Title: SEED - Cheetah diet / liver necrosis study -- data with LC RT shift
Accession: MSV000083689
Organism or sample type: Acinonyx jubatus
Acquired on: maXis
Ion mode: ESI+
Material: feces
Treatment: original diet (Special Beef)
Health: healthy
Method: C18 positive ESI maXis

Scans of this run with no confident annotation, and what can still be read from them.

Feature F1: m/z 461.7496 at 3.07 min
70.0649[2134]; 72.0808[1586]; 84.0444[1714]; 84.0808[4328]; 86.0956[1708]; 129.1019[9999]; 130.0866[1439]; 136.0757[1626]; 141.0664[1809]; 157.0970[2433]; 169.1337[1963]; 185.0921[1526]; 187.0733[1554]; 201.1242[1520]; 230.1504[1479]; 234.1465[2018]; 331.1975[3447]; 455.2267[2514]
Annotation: Fragments with one fitting formula: 169.1337 C9H17N2O+, 157.0970 C7H13N2O2+, 136.0757 C8H10NO+, 130.0866 C6H12NO2+, 129.1019 C6H13N2O+, 86.0956 C5H12N+, 84.0808 C5H10N+, 84.0444 C4H6NO+, 72.0808 C4H10N+, 70.0649 C4H8N+.

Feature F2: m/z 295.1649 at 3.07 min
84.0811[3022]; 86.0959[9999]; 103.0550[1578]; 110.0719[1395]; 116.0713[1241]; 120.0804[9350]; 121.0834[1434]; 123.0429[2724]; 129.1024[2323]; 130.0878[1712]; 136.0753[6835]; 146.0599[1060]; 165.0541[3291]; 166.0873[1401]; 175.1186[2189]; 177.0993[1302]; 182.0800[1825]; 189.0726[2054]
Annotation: Likely formula C15H22N2O4 ([M+H]+, ion C15H23N2O4+). Class: Carboxylic acids and derivatives. A better scan would help confirm this. Confidence 0.85.
Peaks: 84.0811: C5H10N+; 86.0959: C5H12N+; 103.0550: C8H7+; 116.0713: C5H10NO2+; 120.0804: C8H10N+; 123.0429: C7H7O2+; 129.1024: C6H13N2O+; 136.0753: C8H10NO+; 146.0599: C9H8NO+; 165.0541: C9H9O3+; 182.0800: C9H12NO3+

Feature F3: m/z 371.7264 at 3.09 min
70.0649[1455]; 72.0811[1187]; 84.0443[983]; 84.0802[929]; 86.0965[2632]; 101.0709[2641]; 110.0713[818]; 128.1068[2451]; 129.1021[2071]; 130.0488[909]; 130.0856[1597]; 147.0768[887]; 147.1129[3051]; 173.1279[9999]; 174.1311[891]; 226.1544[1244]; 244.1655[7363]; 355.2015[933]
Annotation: Fragments with one fitting formula: 147.1129 C6H15N2O2+, 129.1021 C6H13N2O+, 128.1068 C7H14NO+, 101.0709 C4H9N2O+, 86.0965 C5H12N+, 84.0802 C5H10N+, 84.0443 C4H6NO+, 72.0811 C4H10N+, 70.0649 C4H8N+.

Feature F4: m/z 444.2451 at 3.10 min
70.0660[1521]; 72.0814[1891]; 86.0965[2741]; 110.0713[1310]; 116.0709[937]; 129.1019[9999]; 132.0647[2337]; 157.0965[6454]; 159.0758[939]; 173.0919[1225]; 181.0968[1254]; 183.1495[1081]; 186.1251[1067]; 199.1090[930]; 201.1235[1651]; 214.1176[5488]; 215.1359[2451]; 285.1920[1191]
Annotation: Likely formula C19H33N5O7 ([M+H]+, ion C19H34N5O7+). Confidence 0.89.
Peaks: 70.0660: C4H8N+; 72.0814: C4H10N+; 86.0965: C5H12N+; 110.0713: C5H8N3+; 116.0709: C5H10NO2+; 129.1019: C6H13N2O+; 132.0647: C5H10NO3+; 157.0965: C7H13N2O2+; 159.0758: C6H11N2O3+; 173.0919: C7H13N2O3+; 181.0968: C9H13N2O2+; 183.1495: C10H19N2O+; 201.1235: C9H17N2O3+; 214.1176: C9H16N3O3+; 285.1920: C13H25N4O3+
Structure candidates for C19H33N5O7 [M+H]+, most likely first: CC(C)C(NC(=O)CN)C(=O)NCC(=O)NC(C(=O)N1CC(O)CC1C(=O)O)C(C)C (in silico): 18%; not listed: 82%

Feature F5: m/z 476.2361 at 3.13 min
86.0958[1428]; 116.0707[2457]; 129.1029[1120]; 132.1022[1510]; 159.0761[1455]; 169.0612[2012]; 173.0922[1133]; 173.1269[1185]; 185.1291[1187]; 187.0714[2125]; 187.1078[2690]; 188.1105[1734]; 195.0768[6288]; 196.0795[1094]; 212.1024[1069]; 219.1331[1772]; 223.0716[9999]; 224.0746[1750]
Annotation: Likely formula C19H33N5O9 ([M+H]+, ion C19H34N5O9+). A better scan would help confirm this. Confidence 0.85.
Peaks: 86.0958: C5H12N+; 116.0707: C5H10NO2+; 129.1029: C6H13N2O+; 132.1022: C6H14NO2+; 159.0761: C6H11N2O3+; 169.0612: C7H9N2O3+; 173.0922: C7H13N2O3+; 185.1291: C9H17N2O2+; 187.0714: C7H11N2O4+; 187.1078: C8H15N2O3+; 195.0768: C9H11N2O3+; 212.1024: C9H14N3O3+; 219.1331: C9H19N2O4+; 223.0716: C10H11N2O4+

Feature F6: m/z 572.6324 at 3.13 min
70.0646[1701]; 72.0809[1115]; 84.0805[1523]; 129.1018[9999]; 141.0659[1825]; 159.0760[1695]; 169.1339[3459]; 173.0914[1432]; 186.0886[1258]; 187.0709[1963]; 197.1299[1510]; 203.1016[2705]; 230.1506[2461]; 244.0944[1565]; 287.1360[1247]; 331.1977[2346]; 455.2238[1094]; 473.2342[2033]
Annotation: Fragments with one fitting formula: 173.0914 C7H13N2O3+, 169.1339 C9H17N2O+, 159.0760 C6H11N2O3+, 141.0659 C6H9N2O2+, 84.0805 C5H10N+, 72.0809 C4H10N+, 70.0646 C4H8N+.

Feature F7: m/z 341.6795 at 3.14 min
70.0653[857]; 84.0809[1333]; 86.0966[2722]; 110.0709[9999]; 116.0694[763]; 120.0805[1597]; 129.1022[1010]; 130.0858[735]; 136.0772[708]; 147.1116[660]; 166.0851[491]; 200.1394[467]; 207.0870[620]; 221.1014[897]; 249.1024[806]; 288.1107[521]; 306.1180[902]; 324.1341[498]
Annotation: Fragments with one fitting formula: 129.1022 C6H13N2O+, 120.0805 C8H10N+, 110.0709 C5H8N3+, 86.0966 C5H12N+, 84.0809 C5H10N+, 70.0653 C4H8N+.

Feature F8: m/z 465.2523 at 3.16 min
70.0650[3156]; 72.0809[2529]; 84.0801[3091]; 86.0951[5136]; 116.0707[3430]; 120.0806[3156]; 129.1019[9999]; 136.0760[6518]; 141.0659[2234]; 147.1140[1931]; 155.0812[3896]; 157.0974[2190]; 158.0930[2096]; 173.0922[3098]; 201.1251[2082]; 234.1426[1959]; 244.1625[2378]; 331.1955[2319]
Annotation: Fragments with one fitting formula: 157.0974 C7H13N2O2+, 155.0812 C7H11N2O2+, 141.0659 C6H9N2O2+, 136.0760 C8H10NO+, 129.1019 C6H13N2O+, 120.0806 C8H10N+, 116.0707 C5H10NO2+, 84.0801 C5H10N+, 72.0809 C4H10N+, 70.0650 C4H8N+.

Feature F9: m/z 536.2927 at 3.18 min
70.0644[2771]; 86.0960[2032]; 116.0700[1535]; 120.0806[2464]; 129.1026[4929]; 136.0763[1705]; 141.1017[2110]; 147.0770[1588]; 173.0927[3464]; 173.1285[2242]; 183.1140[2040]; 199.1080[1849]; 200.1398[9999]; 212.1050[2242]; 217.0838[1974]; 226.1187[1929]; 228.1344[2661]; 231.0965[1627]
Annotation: Fragments with one fitting formula: 173.1285 C8H17N2O2+, 129.1026 C6H13N2O+, 120.0806 C8H10N+, 116.0700 C5H10NO2+, 86.0960 C5H12N+, 70.0644 C4H8N+.

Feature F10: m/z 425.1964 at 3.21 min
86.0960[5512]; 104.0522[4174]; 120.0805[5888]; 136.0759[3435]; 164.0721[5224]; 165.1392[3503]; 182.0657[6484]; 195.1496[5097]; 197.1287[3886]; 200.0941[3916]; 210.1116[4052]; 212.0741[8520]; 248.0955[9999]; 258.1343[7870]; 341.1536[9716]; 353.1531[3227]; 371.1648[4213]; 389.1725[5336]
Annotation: Neutral losses: 3 H2O to 371.1648. Fragments with one fitting formula: 136.0759 C8H10NO+, 120.0805 C8H10N+, 86.0960 C5H12N+.

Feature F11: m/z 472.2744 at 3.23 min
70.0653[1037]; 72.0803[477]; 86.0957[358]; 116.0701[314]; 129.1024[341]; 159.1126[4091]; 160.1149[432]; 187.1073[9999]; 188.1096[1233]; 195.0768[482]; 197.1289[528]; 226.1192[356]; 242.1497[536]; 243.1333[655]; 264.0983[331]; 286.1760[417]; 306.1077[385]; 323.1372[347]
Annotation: Ion formula probably C21H38N5O7+. Confidence 0.53.
Peaks: 70.0653: C4H8N+; 72.0803: C4H10N+; 159.1126: C7H15N2O2+; 187.1073: C8H15N2O3+; 195.0768: C9H11N2O3+; 197.1289: C10H17N2O2+; 242.1497: C11H20N3O3+; 243.1333: C11H19N2O4+; 286.1760: C13H24N3O4+

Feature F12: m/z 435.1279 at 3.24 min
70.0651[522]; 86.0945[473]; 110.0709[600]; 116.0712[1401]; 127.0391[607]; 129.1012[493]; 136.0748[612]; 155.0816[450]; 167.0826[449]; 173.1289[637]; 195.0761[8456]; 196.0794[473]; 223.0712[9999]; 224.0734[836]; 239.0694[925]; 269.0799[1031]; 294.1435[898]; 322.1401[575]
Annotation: Ion formula C21H23O10+; adduct and structure open. A better scan would help confirm this. Much of the strong signal is not assigned to this ion.

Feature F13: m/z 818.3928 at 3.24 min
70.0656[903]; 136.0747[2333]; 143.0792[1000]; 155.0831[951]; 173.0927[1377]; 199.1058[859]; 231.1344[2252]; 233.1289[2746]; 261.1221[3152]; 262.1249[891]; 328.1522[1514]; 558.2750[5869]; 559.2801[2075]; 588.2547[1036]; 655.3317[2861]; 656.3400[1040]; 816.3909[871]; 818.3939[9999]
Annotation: Ion formula probably C38H56N7O13+. Confidence 0.64.
Peaks: 70.0656: C4H8N+; 136.0747: C8H10NO+; 173.0927: C7H13N2O3+; 199.1058: C7H13N5O2+•; 233.1289: C13H17N2O2+; 261.1221: C14H17N2O3+; 558.2750: C24H40N5O10+; 588.2547: C29H38N3O10+; 656.3400: C32H46N7O8+

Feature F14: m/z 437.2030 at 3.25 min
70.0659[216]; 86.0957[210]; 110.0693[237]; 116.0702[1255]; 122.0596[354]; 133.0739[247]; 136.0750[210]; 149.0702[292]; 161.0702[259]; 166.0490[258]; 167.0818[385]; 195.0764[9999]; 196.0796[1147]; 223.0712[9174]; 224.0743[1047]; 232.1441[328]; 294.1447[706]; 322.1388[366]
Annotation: Ion formula probably C20H29N4O7+. Confidence 0.58.
Peaks: 116.0702: C5H10NO2+; 195.0764: C9H11N2O3+; 223.0712: C10H11N2O4+; 294.1447: C14H20N3O4+

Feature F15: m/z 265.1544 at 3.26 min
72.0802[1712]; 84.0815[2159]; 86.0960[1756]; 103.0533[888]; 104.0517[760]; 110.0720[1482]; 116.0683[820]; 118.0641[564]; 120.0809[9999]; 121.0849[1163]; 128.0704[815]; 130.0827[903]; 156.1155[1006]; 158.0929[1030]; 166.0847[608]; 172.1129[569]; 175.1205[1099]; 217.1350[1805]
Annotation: Likely formula C14H20N2O3 ([M+H]+, ion C14H21N2O3+). Confidence 0.87.
Peaks: 72.0802: C4H10N+; 84.0815: C5H10N+; 86.0960: C5H12N+; 103.0533: C8H7+; 118.0641: C8H8N+; 120.0809: C8H10N+; 128.0704: C6H10NO2+
Structure candidates for C14H20N2O3 [M+H]+, most likely first: Phenylalanylvaline, CC(C)C(NC(=O)C(N)Cc1ccccc1)C(=O)O: 16%; Valylphenylalanine, CC(C)C(N)C(=O)NC(Cc1ccccc1)C(=O)O: 15%; not listed: 69%

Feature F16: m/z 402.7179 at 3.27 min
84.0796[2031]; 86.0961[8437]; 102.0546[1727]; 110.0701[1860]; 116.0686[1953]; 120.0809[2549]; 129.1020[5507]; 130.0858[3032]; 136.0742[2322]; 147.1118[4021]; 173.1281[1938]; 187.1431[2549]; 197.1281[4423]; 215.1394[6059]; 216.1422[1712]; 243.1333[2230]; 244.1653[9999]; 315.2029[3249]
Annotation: Fragments with one fitting formula: 173.1281 C8H17N2O2+, 147.1118 C6H15N2O2+, 129.1020 C6H13N2O+, 120.0809 C8H10N+, 102.0546 C4H8NO2+, 86.0961 C5H12N+.

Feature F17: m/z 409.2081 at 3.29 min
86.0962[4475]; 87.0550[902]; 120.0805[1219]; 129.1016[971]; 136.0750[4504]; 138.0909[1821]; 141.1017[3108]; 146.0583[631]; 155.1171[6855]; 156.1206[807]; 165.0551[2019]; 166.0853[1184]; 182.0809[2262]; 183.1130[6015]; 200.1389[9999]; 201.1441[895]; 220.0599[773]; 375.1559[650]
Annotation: Tentatively Asn-Leu-Tyr, CC(C)CC(NC(=O)C(N)CC(N)=O)C(=O)NC(Cc1ccc(O)cc1)C(=O)O or a related isomer (C19H28N4O6, [M+H]+). Class: Polypeptides. Confidence 0.52.
Peaks: 86.0962: C5H12N+; 87.0550: C3H7N2O+; 120.0805: C8H10N+; 129.1016: C6H13N2O+; 136.0750: C8H10NO+; 138.0909: C8H12NO+; 141.1017: C7H13N2O+; 155.1171: C8H15N2O+; 165.0551: C9H9O3+; 166.0853: C9H12NO2+; 182.0809: C9H12NO3+; 183.1130: C9H15N2O2+; 200.1389: C9H18N3O2+; 220.0599: C11H10NO4+
Structure candidates for C19H28N4O6 [M+H]+, most likely first: Asn-Leu-Tyr, CC(C)CC(NC(=O)C(N)CC(N)=O)C(=O)NC(Cc1ccc(O)cc1)C(=O)O: 42%; Asn-Ile-Tyr, CCC(C)C(NC(=O)C(N)CC(N)=O)C(=O)NC(Cc1ccc(O)cc1)C(=O)O: 10%; not listed: 48%

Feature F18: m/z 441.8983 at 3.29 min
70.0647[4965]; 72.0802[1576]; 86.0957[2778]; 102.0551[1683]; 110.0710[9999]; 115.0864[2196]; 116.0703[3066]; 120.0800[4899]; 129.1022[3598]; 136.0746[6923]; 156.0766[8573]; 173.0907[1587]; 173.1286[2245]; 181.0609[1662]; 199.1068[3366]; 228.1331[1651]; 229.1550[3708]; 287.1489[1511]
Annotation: Fragments with one fitting formula: 156.0766 C6H10N3O2+, 129.1022 C6H13N2O+, 120.0800 C8H10N+, 116.0703 C5H10NO2+, 115.0864 C5H11N2O+, 110.0710 C5H8N3+, 102.0551 C4H8NO2+, 86.0957 C5H12N+, 72.0802 C4H10N+, 70.0647 C4H8N+.

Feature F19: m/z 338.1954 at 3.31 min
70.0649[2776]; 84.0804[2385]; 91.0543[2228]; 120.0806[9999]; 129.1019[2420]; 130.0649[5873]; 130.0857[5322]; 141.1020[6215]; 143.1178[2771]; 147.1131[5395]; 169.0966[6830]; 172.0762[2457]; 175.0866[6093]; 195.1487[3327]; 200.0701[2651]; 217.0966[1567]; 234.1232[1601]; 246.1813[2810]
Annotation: Fragments with one fitting formula: 143.1178 C7H15N2O+, 141.1020 C7H13N2O+, 130.0649 C9H8N+, 129.1019 C6H13N2O+, 120.0806 C8H10N+, 91.0543 C7H7+, 84.0804 C5H10N+, 70.0649 C4H8N+.

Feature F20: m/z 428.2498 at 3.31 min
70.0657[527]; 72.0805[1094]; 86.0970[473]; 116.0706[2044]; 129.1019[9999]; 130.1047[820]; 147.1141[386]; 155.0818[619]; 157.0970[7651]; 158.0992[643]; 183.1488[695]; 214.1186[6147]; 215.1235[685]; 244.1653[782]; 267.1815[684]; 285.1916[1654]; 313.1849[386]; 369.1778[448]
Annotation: Tentatively CC(C)C(NC(=O)CN)C(=O)NCC(=O)NC(C(=O)N1CCCC1C(=O)O)C(C)C or a related isomer (C19H33N5O6, [M+H]+). Class: Polypeptides. Confidence 0.60.
Peaks: 70.0657: C4H8N+; 72.0805: C4H10N+; 86.0970: C5H12N+; 116.0706: C5H10NO2+; 129.1019: C6H13N2O+; 155.0818: C7H11N2O2+; 157.0970: C7H13N2O2+; 183.1488: C10H19N2O+; 214.1186: C9H16N3O3+; 244.1653: C11H22N3O3+; 267.1815: C13H23N4O2+; 285.1916: C13H25N4O3+; 369.1778: C16H25N4O6+ (loss of C3H9N)
Structure candidates for C19H33N5O6 [M+H]+, most likely first: CC(C)C(NC(=O)CN)C(=O)NCC(=O)NC(C(=O)N1CCCC1C(=O)O)C(C)C: 60%; not listed: 40%

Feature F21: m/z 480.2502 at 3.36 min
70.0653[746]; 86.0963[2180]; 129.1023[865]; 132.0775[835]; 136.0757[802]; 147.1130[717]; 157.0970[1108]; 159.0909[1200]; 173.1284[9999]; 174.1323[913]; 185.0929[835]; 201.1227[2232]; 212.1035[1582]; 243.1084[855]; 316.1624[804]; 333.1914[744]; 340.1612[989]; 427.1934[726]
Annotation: Fragments with one fitting formula: 173.1284 C8H17N2O2+, 159.0909 C10H11N2+, 157.0970 C7H13N2O2+, 147.1130 C6H15N2O2+, 136.0757 C8H10NO+, 129.1023 C6H13N2O+, 86.0963 C5H12N+, 70.0653 C4H8N+.

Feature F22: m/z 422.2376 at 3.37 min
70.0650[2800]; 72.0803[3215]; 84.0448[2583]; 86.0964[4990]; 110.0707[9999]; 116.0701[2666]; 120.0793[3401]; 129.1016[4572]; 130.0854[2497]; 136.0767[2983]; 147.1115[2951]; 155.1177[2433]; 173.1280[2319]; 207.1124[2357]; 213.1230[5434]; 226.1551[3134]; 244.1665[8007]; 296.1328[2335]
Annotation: Fragments with one fitting formula: 155.1177 C8H15N2O+, 116.0701 C5H10NO2+, 110.0707 C5H8N3+, 86.0964 C5H12N+, 84.0448 C4H6NO+, 72.0803 C4H10N+, 70.0650 C4H8N+.

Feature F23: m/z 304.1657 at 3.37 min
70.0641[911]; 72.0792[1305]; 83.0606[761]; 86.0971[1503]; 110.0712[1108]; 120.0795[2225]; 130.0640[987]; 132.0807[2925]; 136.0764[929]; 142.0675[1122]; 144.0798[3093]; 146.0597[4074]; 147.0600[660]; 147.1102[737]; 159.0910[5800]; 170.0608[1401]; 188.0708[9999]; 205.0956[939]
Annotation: Tentatively Val-trp, CC(C)C(N)C(=O)NC(Cc1c[nH]c2ccccc12)C(=O)O or a related isomer (C16H21N3O3, [M+H]+). Class: Carboxylic acids and derivatives. Confidence 0.58.
Peaks: 70.0641: C4H8N+; 83.0606: C4H7N2+; 86.0971: C5H12N+; 110.0712: C5H8N3+; 130.0640: C9H8N+; 132.0807: C9H10N+; 136.0764: C8H10NO+; 144.0798: C10H10N+; 146.0597: C9H8NO+; 159.0910: C10H11N2+; 188.0708: C11H10NO2+
Structure candidates for C16H21N3O3 [M+H]+, most likely first: Val-trp, CC(C)C(N)C(=O)NC(Cc1c[nH]c2ccccc12)C(=O)O: 58%; 2-(2-aminopentanoylamino)-3-(1H-indol-3-yl)propanoic acid, CCCC(N)C(=O)NC(Cc1c[nH]c2ccccc12)C(=O)O: 7%; tryptophylvaline, CC(C)C(NC(=O)C(N)Cc1c[nH]c2ccccc12)C(=O)O: 4%; not listed: 31%

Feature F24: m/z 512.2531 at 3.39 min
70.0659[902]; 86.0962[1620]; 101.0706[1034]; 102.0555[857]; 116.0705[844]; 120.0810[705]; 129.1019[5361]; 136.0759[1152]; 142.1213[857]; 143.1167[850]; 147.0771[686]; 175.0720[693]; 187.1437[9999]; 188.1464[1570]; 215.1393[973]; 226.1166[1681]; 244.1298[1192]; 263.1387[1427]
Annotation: Fragments with one fitting formula: 136.0759 C8H10NO+, 129.1019 C6H13N2O+, 120.0810 C8H10N+, 116.0705 C5H10NO2+, 102.0555 C4H8NO2+, 101.0706 C4H9N2O+, 86.0962 C5H12N+.

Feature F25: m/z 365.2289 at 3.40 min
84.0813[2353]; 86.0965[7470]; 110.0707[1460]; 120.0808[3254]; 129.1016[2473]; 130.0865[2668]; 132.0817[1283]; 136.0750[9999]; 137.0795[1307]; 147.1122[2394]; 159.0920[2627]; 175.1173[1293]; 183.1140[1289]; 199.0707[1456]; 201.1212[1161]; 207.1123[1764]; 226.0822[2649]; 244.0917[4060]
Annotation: Fragments with one fitting formula: 159.0920 C10H11N2+, 147.1122 C6H15N2O2+, 130.0865 C6H12NO2+, 120.0808 C8H10N+, 110.0707 C5H8N3+, 86.0965 C5H12N+, 84.0813 C5H10N+.
